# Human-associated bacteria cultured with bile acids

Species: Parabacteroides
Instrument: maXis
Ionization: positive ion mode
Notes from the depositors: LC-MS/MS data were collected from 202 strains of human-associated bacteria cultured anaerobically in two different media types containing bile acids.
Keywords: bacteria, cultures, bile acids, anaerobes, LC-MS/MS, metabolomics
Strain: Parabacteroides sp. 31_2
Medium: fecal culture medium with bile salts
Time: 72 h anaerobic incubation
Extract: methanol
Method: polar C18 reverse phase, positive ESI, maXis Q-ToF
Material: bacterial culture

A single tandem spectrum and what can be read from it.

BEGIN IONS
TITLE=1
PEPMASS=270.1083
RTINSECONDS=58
84.082 20
95.057 10
102.053 6
103.053 12 C8H7+
114.055 6 C5H8NO2+
121.064 100 C8H9O+
122.067 9
127.087 9
132.068 6
135.066 7 C5H11O4+
137.045 17 C4H9O5+
152.057 50 C7H8N2O2+•
152.082 25 C7H10N3O+
153.062 9
164.083 14 C10H12O2+•
178.093 14
179.126 6
196.107 10 C9H14N3O2+ loss of C2H2O3
206.093 94 C10H12N3O2+ loss of CH2O2 + H2O
207.091 9
210.091 8
224.104 44
225.108 9
242.114 8
252.098 28 C11H14N3O4+ loss of H2O
252.126 17
254.126 8
270.110 46 C11H16N3O5+ (precursor)
END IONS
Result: The ion is C11H16N3O5+. Class: Carboxylic acids and derivatives. This scan alone may not settle the call.
